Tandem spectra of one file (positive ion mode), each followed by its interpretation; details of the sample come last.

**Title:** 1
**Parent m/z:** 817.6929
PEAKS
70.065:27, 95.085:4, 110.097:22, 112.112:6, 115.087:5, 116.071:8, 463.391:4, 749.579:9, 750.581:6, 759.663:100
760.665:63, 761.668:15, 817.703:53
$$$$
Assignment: By mass alone: 116.071 C5H10NO2+, 112.112 C7H14N+, 110.097 C7H12N+, 70.065 C4H8N+. Possible markers: 70.065 (proline immonium). It comes off at 25.4 min.

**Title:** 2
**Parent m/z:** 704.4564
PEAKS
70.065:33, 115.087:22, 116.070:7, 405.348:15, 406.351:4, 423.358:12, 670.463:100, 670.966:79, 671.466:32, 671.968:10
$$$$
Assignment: By mass alone: 116.070 C5H10NO2+, 115.087 C5H11N2O+, 70.065 C4H8N+. Possible markers: 70.065 (proline immonium). It comes off at 26.0 min.

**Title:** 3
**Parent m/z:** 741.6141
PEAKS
137.069:24 = C5H10N2NaO+, 627.533:8, 628.537:3, 741.612:100 = C44H82N2NaO5+ (precursor)
$$$$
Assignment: [M+Na]+ of C44H82N2O5; a weak lead is CCCCCCCC=CCC=CCCCCCCCCCCCCCC(=O)OC(CCCCCC)CCCCCC(=O)NC(CCCN)C(=O)O or something close to it. Likely class: Carboxylic acids and derivatives. This ion alone may not settle the call. It comes off at 25.8 min.

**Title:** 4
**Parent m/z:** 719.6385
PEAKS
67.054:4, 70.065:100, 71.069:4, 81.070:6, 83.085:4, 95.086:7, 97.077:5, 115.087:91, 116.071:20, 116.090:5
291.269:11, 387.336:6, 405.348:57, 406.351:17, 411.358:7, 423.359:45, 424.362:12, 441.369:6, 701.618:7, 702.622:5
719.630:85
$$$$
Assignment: By mass alone: 116.071 C5H10NO2+, 115.087 C5H11N2O+, 95.086 C7H11+, 81.070 C6H9+, 70.065 C4H8N+. Possible markers: 70.065 (proline immonium). It comes off at 25.3 min.

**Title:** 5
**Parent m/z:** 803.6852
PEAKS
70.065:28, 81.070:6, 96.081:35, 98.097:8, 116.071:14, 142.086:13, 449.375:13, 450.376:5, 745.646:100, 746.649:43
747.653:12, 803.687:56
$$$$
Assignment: By mass alone: 116.071 C5H10NO2+, 98.097 C6H12N+, 96.081 C6H10N+, 81.070 C6H9+, 70.065 C4H8N+. Possible markers: 70.065 (proline immonium). It comes off at 25.5 min.

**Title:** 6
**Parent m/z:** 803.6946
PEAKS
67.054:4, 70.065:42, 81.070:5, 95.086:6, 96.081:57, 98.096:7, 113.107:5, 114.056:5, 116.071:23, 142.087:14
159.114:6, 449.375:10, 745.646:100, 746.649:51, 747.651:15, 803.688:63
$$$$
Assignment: By mass alone: 116.071 C5H10NO2+, 114.056 C5H8NO2+, 98.096 C6H12N+, 96.081 C6H10N+, 95.086 C7H11+, 81.070 C6H9+, 70.065 C4H8N+. Possible markers: 70.065 (proline immonium). It comes off at 25.4 min.

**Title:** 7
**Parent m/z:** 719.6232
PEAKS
70.065:100 = C4H8N+, 71.068:5, 81.070:8 = C6H9+, 95.086:7 = C7H11+, 97.076:5 = C5H9N2+, 115.087:76 = C5H11N2O+, 116.071:18 = C5H10NO2+, 116.090:5, 291.269:8 = C20H35O+, 387.338:5 = C25H43N2O+
405.349:58 = C25H45N2O2+, 406.334:9 = C25H44NO3+, 406.351:16, 411.358:6 = C24H47N2O3+, 423.359:43 = C25H47N2O3+, 424.362:13, 441.369:7 = C25H49N2O4+, 701.619:8 = C44H81N2O4+ loss of H2O, 719.630:84 = C44H83N2O5+ (precursor)
$$$$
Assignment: Ion C44H83N2O5+, likely [M+H]+ of C44H82N2O5; structure open. Likely class: Carboxylic acids and derivatives. It comes off at 25.3 min.
Candidates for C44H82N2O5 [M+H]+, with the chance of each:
- CCCCCCCCC=CC(CCCCCCCCC(=O)NC(CCCN)C(=O)O)OC(=O)CCCCCCCC=CCCCCCCCCC, p=0.13
- CCCCCCCCC=CCCCCCCCC(CC(=O)NC(CCCN)C(=O)O)OC(=O)CCCCCCCC=CCCCCCCCCC (in silico), p=0.06
- not listed, p=0.81

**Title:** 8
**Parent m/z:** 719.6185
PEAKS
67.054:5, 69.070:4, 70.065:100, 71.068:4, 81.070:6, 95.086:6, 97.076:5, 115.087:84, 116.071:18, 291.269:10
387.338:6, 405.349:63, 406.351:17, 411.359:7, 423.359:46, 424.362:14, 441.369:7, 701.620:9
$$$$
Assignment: By mass alone: 116.071 C5H10NO2+, 115.087 C5H11N2O+, 95.086 C7H11+, 81.070 C6H9+, 70.065 C4H8N+. Possible markers: 70.065 (proline immonium). It comes off at 26.2 min.

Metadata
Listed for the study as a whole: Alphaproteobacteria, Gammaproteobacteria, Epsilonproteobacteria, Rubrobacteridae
Acquired on: maXis
Material: bacterial cells
Method: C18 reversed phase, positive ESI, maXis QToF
Extract: acetone extract of biomass
Dataset: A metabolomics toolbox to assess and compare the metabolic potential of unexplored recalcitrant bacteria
